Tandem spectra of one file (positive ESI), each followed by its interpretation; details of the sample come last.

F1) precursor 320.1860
320.1865 / 100.00 (C18H26NO4+ (precursor))
302.1424 / 3.38
126.0915 / 2.60 (C7H12NO+ (loss of C11H14O3))
267.0868 / 2.40
285.0969 / 2.07
288.1085 / 1.95
164.1434 / 1.57 (C11H18N+ (loss of C7H8O4))
111.0442 / 1.57 (C6H7O2+)
230.1546 / 1.43 (C15H20NO+ (loss of C3H6O3))
84.0446 / 1.38 (C4H6NO+)
126.0551 / 1.37 (C6H8NO2+ (loss of C12H18O2))
138.0553 / 1.37 (C7H8NO2+ (loss of C11H18O2))
239.0908 / 1.33
99.0442 / 1.31 (C5H7O2+)
302.1774 / 1.26
303.1065 / 1.24
83.0494 / 1.22 (C5H7O+)
302.0704 / 1.21
221.0808 / 1.21 (C12H13O4+ (loss of C6H13N))
85.0286 / 1.19 (C4H5O2+)
302.1090 / 1.18
249.0767 / 1.15
ID: Likely formula C18H25NO4 ([M+H]+, ion C18H26NO4+). This scan alone may not settle the call. (p = 0.73). Eluted at 73 s.

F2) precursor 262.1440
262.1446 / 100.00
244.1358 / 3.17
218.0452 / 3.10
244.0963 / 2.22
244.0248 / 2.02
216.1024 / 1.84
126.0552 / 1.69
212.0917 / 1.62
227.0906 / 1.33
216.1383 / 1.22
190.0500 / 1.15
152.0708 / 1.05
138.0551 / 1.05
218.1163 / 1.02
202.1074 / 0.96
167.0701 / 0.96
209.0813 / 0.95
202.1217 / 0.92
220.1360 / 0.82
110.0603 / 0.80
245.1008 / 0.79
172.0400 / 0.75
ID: Tentative composition C15H20NO3+. This scan alone may not settle the call. Eluted at 74 s.

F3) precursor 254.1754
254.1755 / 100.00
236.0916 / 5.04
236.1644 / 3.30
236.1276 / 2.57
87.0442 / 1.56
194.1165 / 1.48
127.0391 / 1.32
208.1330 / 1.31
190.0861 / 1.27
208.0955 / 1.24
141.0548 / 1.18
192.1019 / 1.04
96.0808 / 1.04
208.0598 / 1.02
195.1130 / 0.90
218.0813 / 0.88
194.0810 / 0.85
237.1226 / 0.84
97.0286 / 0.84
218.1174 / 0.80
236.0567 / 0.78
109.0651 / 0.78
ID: Tentative composition C14H24NO3+. This scan alone may not settle the call. Eluted at 74 s.

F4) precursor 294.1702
294.1708 / 100.00 (C16H24NO4+ (precursor))
276.1244 / 3.18
276.1609 / 2.29
234.1487 / 1.73 (C14H20NO2+ (loss of C2H4O2))
276.0885 / 1.61
277.1190 / 1.42
248.1651 / 0.98 (C15H22NO2+ (loss of CH2O2))
248.1267 / 0.91
230.1188 / 0.82 (C14H16NO2+ (loss of C2H8O2))
230.1535 / 0.80 (C15H20NO+ (loss of CH2O2 + H2O))
232.1330 / 0.76 (C14H18NO2+ (loss of C2H6O2))
111.0441 / 0.73 (C6H7O2+ (loss of C10H17NO2))
234.1124 / 0.70 (C13H16NO3+ (loss of C3H8O))
258.1122 / 0.69
85.0286 / 0.68 (C4H5O2+)
95.0492 / 0.67 (C6H7O+ (loss of C10H17NO3))
83.0493 / 0.66 (C5H7O+)
113.0600 / 0.65 (C6H9O2+ (loss of C10H15NO2))
194.1176 / 0.64 (C11H16NO2+ (loss of C5H8O2))
101.0601 / 0.63 (C5H9O2+ (loss of C11H15NO2))
87.0443 / 0.62 (C4H7O2+)
96.0809 / 0.61 (C6H10N+ (loss of C10H14O4))
ID: Tentative composition C16H24NO4+. This scan alone may not settle the call. (p = 0.87). Eluted at 75 s.

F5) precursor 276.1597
276.1601 / 100.00 (C16H22NO3+ (precursor))
138.0551 / 10.00 (C7H8NO2+ (loss of C9H14O))
258.0398 / 3.55
258.1517 / 2.42
126.0552 / 2.41 (C6H8NO2+ (loss of C10H14O))
168.0659 / 2.33 (C8H10NO3+ (loss of C8H12))
144.0656 / 1.98 (C6H10NO3+ (loss of C10H12))
258.1100 / 1.97
230.1180 / 1.97 (C14H16NO2+ (loss of C2H6O))
241.1084 / 1.69
241.0713 / 1.67
186.0764 / 1.38
259.0803 / 1.34
98.0602 / 1.31 (C5H8NO+ (loss of C11H14O2))
223.0970 / 1.26
127.0389 / 1.20 (C6H7O3+ (loss of C10H15N))
232.1341 / 1.14 (C14H18NO2+ (loss of C2H4O))
216.1042 / 0.99
195.0662 / 0.98
213.0757 / 0.90
223.0610 / 0.90
96.0444 / 0.86 (C5H6NO+ (loss of C11H16O2))
ID: Tentative composition C16H22NO3+. (p = 0.72). Eluted at 76 s.

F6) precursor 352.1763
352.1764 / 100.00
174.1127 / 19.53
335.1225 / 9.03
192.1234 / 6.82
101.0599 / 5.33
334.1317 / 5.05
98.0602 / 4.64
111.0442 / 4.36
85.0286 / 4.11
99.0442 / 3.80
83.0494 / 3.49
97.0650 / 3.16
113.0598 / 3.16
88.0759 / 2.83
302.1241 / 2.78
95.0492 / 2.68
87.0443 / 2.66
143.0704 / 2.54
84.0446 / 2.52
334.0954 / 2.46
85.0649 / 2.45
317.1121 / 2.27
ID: Fragments with one fitting formula: 174.1127 C8H16NO3+, 143.0704 C7H11O3+, 113.0598 C6H9O2+, 111.0442 C6H7O2+, 101.0599 C5H9O2+, 99.0442 C5H7O2+, 98.0602 C5H8NO+, 97.0650 C6H9O+, 95.0492 C6H7O+, 88.0759 C4H10NO+, 87.0443 C4H7O2+, 85.0649 C5H9O+, 85.0286 C4H5O2+, 84.0446 C4H6NO+, 83.0494 C5H7O+. Eluted at 77 s.

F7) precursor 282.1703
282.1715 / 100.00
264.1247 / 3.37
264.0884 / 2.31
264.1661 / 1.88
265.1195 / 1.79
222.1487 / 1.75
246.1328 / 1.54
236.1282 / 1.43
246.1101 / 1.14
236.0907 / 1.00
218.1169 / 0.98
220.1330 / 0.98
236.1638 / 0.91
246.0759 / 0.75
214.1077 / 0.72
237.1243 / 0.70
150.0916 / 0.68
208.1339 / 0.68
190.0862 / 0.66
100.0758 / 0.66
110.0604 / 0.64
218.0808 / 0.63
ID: Likely formula C15H23NO4 ([M+H]+, ion C15H24NO4+). Eluted at 77 s.

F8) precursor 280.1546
280.1552 / 100.00 (C15H22NO4+ (precursor))
262.1082 / 6.21
262.1450 / 3.38 (C15H20NO3+ (loss of H2O))
262.1808 / 2.42
234.1491 / 2.04 (C14H20NO2+ (loss of CH2O2))
138.1279 / 2.04 (C9H16N+ (loss of C6H6O4))
234.1122 / 1.96 (C13H16NO3+ (loss of C2H6O))
220.1332 / 1.92 (C13H18NO2+ (loss of C2H4O2))
182.1180 / 1.49 (C10H16NO2+ (loss of C5H6O2))
244.0966 / 1.17
216.1384 / 1.17 (C14H18NO+ (loss of CH2O2 + H2O))
263.1042 / 1.09
222.1131 / 1.01 (C12H16NO3+ (loss of C3H6O))
216.1019 / 0.94 (C13H14NO2+ (loss of C2H8O2))
262.0694 / 0.93
218.1167 / 0.89
206.0817 / 0.86 (C11H12NO3+ (loss of C4H10O))
244.1357 / 0.80
110.0968 / 0.79 (C7H12N+ (loss of C8H10O4))
134.0969 / 0.78 (C9H12N+ (loss of C6H10O4))
192.1011 / 0.77
111.0441 / 0.73 (C6H7O2+ (loss of C9H15NO2))
ID: Ion formula C15H22NO4+; adduct and structure open. (p = 0.95). Eluted at 78 s.

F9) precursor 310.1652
310.1654 / 100.00 (C16H24NO5+ (precursor))
292.1200 / 5.21
124.1123 / 4.82 (C8H14N+ (loss of C8H10O5))
293.1140 / 4.79
292.1568 / 2.40
292.1920 / 2.06
264.0859 / 1.83
246.1127 / 1.80 (C14H16NO3+ (loss of C2H8O2))
264.1251 / 1.57
274.1127 / 1.45
85.0286 / 1.43 (C4H5O2+)
265.1177 / 1.43
87.0442 / 1.37 (C4H7O2+)
292.0832 / 1.31
101.0599 / 1.27 (C5H9O2+)
250.1419 / 1.23
100.0757 / 1.23 (C5H10NO+)
246.0745 / 1.17
113.0598 / 1.14 (C6H9O2+ (loss of C10H15NO3))
99.0443 / 1.13 (C5H7O2+)
83.0493 / 1.12 (C5H7O+)
111.0443 / 1.12 (C6H7O2+ (loss of C10H17NO3))
ID: Ion formula C16H24NO5+; adduct and structure open. This ion alone may not settle the call. (p = 0.97). Eluted at 79 s.

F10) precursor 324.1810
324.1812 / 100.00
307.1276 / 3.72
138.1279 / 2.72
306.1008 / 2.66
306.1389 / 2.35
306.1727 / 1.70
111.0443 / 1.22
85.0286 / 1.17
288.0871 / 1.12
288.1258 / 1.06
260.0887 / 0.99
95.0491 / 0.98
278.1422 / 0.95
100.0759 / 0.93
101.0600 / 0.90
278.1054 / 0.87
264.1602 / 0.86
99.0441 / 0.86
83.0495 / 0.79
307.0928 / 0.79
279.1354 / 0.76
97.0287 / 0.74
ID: Tentative composition C17H26NO5+. This scan alone may not settle the call. Eluted at 80 s.

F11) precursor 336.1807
336.1813 / 100.00 (C18H26NO5+ (precursor))
176.0922 / 5.94 (C7H14NO4+ (loss of C11H12O))
160.0972 / 5.16 (C7H14NO3+ (loss of C11H12O2))
239.1491 / 3.89
318.1399 / 3.56
319.1295 / 3.20
318.1720 / 3.07
180.1024 / 2.57 (C10H14NO2+ (loss of C8H12O3))
101.0599 / 2.40 (C5H9O2+)
190.1075 / 2.13 (C8H16NO4+ (loss of C10H10O))
89.0599 / 2.04
87.0443 / 1.81 (C4H7O2+)
318.1005 / 1.68
111.0442 / 1.62 (C6H7O2+)
283.0815 / 1.53
301.1166 / 1.53
110.0603 / 1.47 (C6H8NO+)
99.0442 / 1.46 (C5H7O2+)
301.0935 / 1.30
97.0286 / 1.27 (C5H5O2+)
83.0494 / 1.22 (C5H7O+)
100.0759 / 1.22 (C5H10NO+)
ID: Tentative composition C18H26NO5+. This scan alone may not settle the call. (p = 0.87). Eluted at 89 s.

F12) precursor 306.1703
306.1710 / 100.00 (C17H24NO4+ (precursor))
288.1257 / 3.16
288.1617 / 2.45
271.0810 / 1.72
262.1807 / 1.68 (C16H24NO2+ (loss of CO2))
225.0762 / 1.63
253.0701 / 1.35
253.1070 / 1.18
96.0809 / 1.15 (C6H10N+)
207.0654 / 1.02 (C11H11O4+ (loss of C6H13N))
289.1207 / 1.01
95.0492 / 1.00 (C6H7O+)
111.0444 / 0.98 (C6H7O2+ (loss of C11H17NO2))
235.0963 / 0.98 (C13H15O4+ (loss of C4H9N))
246.1489 / 0.96 (C15H20NO2+ (loss of C2H4O2))
288.0900 / 0.96
243.0869 / 0.94
260.1280 / 0.94 (C15H18NO3+ (loss of C2H6O))
271.1164 / 0.93
109.0652 / 0.92 (C7H9O+ (loss of C10H15NO3))
130.0866 / 0.89 (C6H12NO2+ (loss of C11H12O2))
278.1037 / 0.87
ID: Tentative composition C17H24NO4+. (p = 0.66). Eluted at 94 s.

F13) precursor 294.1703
294.1708 / 100.00 (C16H24NO4+ (precursor))
276.1246 / 3.71
276.1604 / 2.26 (C16H22NO3+ (loss of H2O))
276.0879 / 1.82
277.1180 / 1.59
234.1487 / 1.54 (C14H20NO2+ (loss of C2H4O2))
113.0598 / 1.02 (C6H9O2+ (loss of C10H15NO2))
258.1130 / 0.93
248.0911 / 0.88
248.1254 / 0.88
230.1544 / 0.85 (C15H20NO+ (loss of CH2O2 + H2O))
249.1243 / 0.84
101.0599 / 0.81 (C5H9O2+ (loss of C11H15NO2))
230.1186 / 0.79 (C14H16NO2+ (loss of C2H8O2))
248.1681 / 0.78
232.0963 / 0.77 (C13H14NO3+ (loss of C3H10O))
95.0491 / 0.70 (C6H7O+ (loss of C10H17NO3))
258.1523 / 0.69
111.0442 / 0.65 (C6H7O2+ (loss of C10H17NO2))
194.1178 / 0.64 (C11H16NO2+ (loss of C5H8O2))
234.1128 / 0.64 (C13H16NO3+ (loss of C3H8O))
250.1775 / 0.63
ID: Tentative composition C16H24NO4+. (p = 0.66). Eluted at 101 s.

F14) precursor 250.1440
250.1444 / 100.00 (C14H20NO3+ (precursor))
232.0972 / 6.26
232.1331 / 5.19 (C14H18NO2+ (loss of H2O))
204.1019 / 1.99 (C12H14NO2+ (loss of C2H6O))
154.0865 / 1.98 (C8H12NO2+ (loss of C6H8O))
190.1224 / 1.67 (C12H16NO+ (loss of C2H4O2))
232.1527 / 1.57
204.1381 / 1.55 (C13H18NO+ (loss of CH2O2))
206.1177 / 1.52 (C12H16NO2+ (loss of C2H4O))
126.0552 / 1.52 (C6H8NO2+ (loss of C8H12O))
176.1069 / 1.39 (C11H14NO+ (loss of C3H6O2))
162.0915 / 0.97 (C10H12NO+ (loss of C4H8O2))
98.0602 / 0.92 (C5H8NO+ (loss of C9H12O2))
190.0861 / 0.89 (C11H12NO2+ (loss of C3H8O))
214.1227 / 0.86 (C14H16NO+ (loss of 2 H2O))
140.0710 / 0.79 (C7H10NO2+ (loss of C7H10O))
186.0907 / 0.77 (C12H12NO+ (loss of C2H8O2))
188.1073 / 0.77 (C12H14NO+ (loss of C2H6O2))
141.0545 / 0.72 (C7H9O3+ (loss of C7H11N))
222.1103 / 0.72
215.0929 / 0.72
186.1278 / 0.70 (C13H16N+ (loss of CH2O2 + H2O))
ID: Ion formula C14H20NO3+; adduct and structure open. (p = 1.00). Eluted at 102 s.

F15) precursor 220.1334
220.1334 / 100.00 (C13H18NO2+ (precursor))
202.1228 / 2.46 (C13H16NO+ (loss of H2O))
202.0862 / 1.84
170.0812 / 1.78
128.0707 / 1.67 (C6H10NO2+ (loss of C7H8))
111.0442 / 1.55 (C6H7O2+ (loss of C7H11N))
86.0602 / 1.41 (C4H8NO+ (loss of C9H10O))
110.0602 / 1.40 (C6H8NO+ (loss of C7H10O))
174.0908 / 1.39 (C11H12NO+ (loss of C2H6O))
174.1272 / 1.34 (C12H16N+ (loss of CH2O2))
152.0709 / 1.17 (C8H10NO2+ (loss of C5H8))
126.0553 / 1.05 (C6H8NO2+ (loss of C7H10))
188.0923 / 1.02
114.0550 / 0.98 (C5H8NO2+ (loss of C8H10))
142.0861 / 0.91 (C7H12NO2+ (loss of C6H6))
125.0600 / 0.88 (C7H9O2+ (loss of C6H9N))
84.0447 / 0.72 (C4H6NO+ (loss of C9H12O))
83.0493 / 0.71 (C5H7O+ (loss of C8H11NO))
146.0961 / 0.71 (C10H12N+ (loss of C3H6O2))
178.1224 / 0.66 (C11H16NO+ (loss of C2H2O))
97.0649 / 0.64 (C6H9O+ (loss of C7H9NO))
185.0816 / 0.62
ID: Likely formula C13H17NO2 ([M+H]+, ion C13H18NO2+). (p = 0.75). Eluted at 102 s.

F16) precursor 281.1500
281.1512 / 100.00 (C14H21N2O4+ (precursor))
263.1397 / 16.97 (C14H19N2O3+ (loss of H2O))
245.1291 / 15.26 (C14H17N2O2+ (loss of 2 H2O))
263.1037 / 5.33
245.0085 / 3.63
123.0795 / 2.48
147.0919 / 1.89 (C9H11N2+ (loss of C5H10O4))
235.1085 / 1.74 (C12H15N2O3+ (loss of C2H6O))
264.1217 / 1.57
264.0855 / 1.36
235.1463 / 1.25
122.0715 / 1.14
219.1145 / 1.13
219.1488 / 1.04 (C13H19N2O+ (loss of CH2O3))
207.1147 / 1.03
95.0493 / 0.99 (C6H7O+ (loss of C8H14N2O3))
237.1225 / 0.98
236.0913 / 0.97 (C12H14NO4+ (loss of C2H7N))
263.0210 / 0.95
110.0602 / 0.93 (C6H8NO+ (loss of C8H13NO3))
119.0857 / 0.89 (C9H11+ (loss of C5H10N2O4))
165.1024 / 0.89 (C9H13N2O+ (loss of C5H8O3))
ID: Tentative composition C14H21N2O4+. (p = 0.90). Eluted at 103 s.

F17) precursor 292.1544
292.1554 / 100.00 (C16H22NO4+ (precursor))
274.1452 / 4.36
274.1092 / 3.04
257.1021 / 2.12
239.0914 / 1.99
246.1117 / 1.69
246.1501 / 1.44 (C15H20NO2+ (loss of CH2O2))
264.1247 / 1.33
257.0666 / 1.26
211.0606 / 1.24
275.1069 / 1.20
274.1814 / 1.17
211.0961 / 1.16 (C11H15O4+ (loss of C5H7N))
95.0493 / 1.13 (C6H7O+ (loss of C10H15NO3))
230.1180 / 1.06 (C14H16NO2+ (loss of C2H6O2))
232.1339 / 1.04 (C14H18NO2+ (loss of C2H4O2))
228.1024 / 1.01 (C14H14NO2+ (loss of C2H8O2))
193.0861 / 0.95 (C11H13O3+ (loss of C5H9NO))
221.0806 / 0.93 (C12H13O4+ (loss of C4H9N))
228.1392 / 0.89 (C15H18NO+ (loss of CH2O2 + H2O))
176.1437 / 0.89 (C12H18N+ (loss of C4H4O4))
230.1548 / 0.89 (C15H20NO+ (loss of CH2O3))
ID: Ion formula C16H22NO4+; adduct and structure open. (p = 0.97). Eluted at 104 s.

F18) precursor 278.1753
278.1754 / 100.00 (C16H24NO3+ (precursor))
260.1288 / 5.75
260.0927 / 5.51
232.1335 / 2.84 (C14H18NO2+ (loss of C2H6O))
125.0598 / 2.63 (C7H9O2+ (loss of C9H15NO))
232.0968 / 2.36
260.1656 / 1.95 (C16H22NO2+ (loss of H2O))
158.0814 / 1.84 (C7H12NO3+ (loss of C9H12))
218.1174 / 1.55 (C13H16NO2+ (loss of C3H8O))
184.0969 / 1.52 (C9H14NO3+ (loss of C7H10))
243.0878 / 1.46
197.0814 / 1.41
234.1464 / 1.37
216.1391 / 1.35 (C14H18NO+ (loss of C2H6O2))
214.1233 / 1.31 (C14H16NO+ (loss of C2H8O2))
225.1120 / 1.31
246.1128 / 1.29
225.0768 / 1.29
126.0914 / 1.18 (C7H12NO+ (loss of C9H12O2))
110.0601 / 1.15 (C6H8NO+ (loss of C10H16O2))
95.0493 / 1.15 (C6H7O+ (loss of C10H17NO2))
204.1015 / 1.12 (C12H14NO2+ (loss of C4H10O))
ID: Tentative composition C16H24NO3+. This scan alone may not settle the call. (p = 0.71). Eluted at 108 s.

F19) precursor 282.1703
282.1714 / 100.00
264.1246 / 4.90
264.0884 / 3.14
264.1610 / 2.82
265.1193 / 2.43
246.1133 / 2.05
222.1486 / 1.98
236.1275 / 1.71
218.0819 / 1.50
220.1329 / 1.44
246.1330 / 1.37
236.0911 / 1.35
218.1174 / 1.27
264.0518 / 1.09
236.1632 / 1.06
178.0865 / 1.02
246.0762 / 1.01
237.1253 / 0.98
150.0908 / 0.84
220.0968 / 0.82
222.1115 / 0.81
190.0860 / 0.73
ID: Likely formula C15H23NO4 ([M+H]+, ion C15H24NO4+). Eluted at 110 s.

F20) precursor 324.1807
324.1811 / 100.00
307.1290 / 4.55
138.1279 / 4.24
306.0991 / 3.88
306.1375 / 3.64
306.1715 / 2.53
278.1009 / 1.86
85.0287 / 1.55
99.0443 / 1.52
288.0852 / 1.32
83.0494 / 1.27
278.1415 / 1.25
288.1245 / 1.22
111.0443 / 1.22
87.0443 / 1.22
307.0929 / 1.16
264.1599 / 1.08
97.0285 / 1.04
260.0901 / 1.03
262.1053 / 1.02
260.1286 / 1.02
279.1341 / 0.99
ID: Tentative composition C17H26NO5+. This scan alone may not settle the call. Eluted at 114 s.

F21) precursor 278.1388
278.1401 / 100.00 (C15H20NO4+ (precursor))
260.0927 / 6.94
260.1292 / 5.79 (C15H18NO3+ (loss of H2O))
232.1338 / 2.77 (C14H18NO2+ (loss of CH2O2))
158.0816 / 2.62 (C7H12NO3+ (loss of C8H8O))
232.0972 / 2.34 (C13H14NO3+ (loss of C2H6O))
260.1656 / 2.30
243.0877 / 1.84
225.1120 / 1.66 (C12H17O4+ (loss of C3H3N))
218.1174 / 1.60 (C13H16NO2+ (loss of C2H4O2))
261.1273 / 1.60
225.0761 / 1.57
246.1129 / 1.31 (C14H16NO3+ (loss of CH4O))
113.0600 / 1.29 (C6H9O2+ (loss of C9H11NO2))
216.1376 / 1.29 (C14H18NO+ (loss of CH2O3))
197.0810 / 1.23 (C10H13O4+ (loss of C5H7N))
242.1178 / 1.16 (C15H16NO2+ (loss of 2 H2O))
234.1467 / 1.13
179.0706 / 1.13 (C10H11O3+ (loss of C5H9NO))
97.0652 / 1.12 (C6H9O+ (loss of C9H11NO3))
250.1058 / 1.11
126.0918 / 1.10 (C7H12NO+ (loss of C8H8O3))
ID: Tentative composition C15H20NO4+. (p = 0.86). Eluted at 114 s.

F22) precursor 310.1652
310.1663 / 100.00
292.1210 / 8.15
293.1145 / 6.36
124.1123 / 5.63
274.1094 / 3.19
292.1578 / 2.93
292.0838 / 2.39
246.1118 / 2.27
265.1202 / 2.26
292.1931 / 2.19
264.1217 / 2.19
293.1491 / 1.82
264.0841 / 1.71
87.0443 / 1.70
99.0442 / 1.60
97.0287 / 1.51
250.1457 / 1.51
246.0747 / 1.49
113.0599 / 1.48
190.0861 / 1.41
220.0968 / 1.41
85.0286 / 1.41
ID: Tentative composition C16H24NO5+. Eluted at 114 s.

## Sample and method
Source given for the study: environmental samples
Mass spectrometer: Q Exactive
Study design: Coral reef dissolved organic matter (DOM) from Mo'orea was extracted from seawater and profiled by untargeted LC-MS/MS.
Method: Q Exactive LC-MS/MS, PPL extract
Setting: coral reef, Mo'orea
Material: seawater DOM (PPL extract)
Dataset: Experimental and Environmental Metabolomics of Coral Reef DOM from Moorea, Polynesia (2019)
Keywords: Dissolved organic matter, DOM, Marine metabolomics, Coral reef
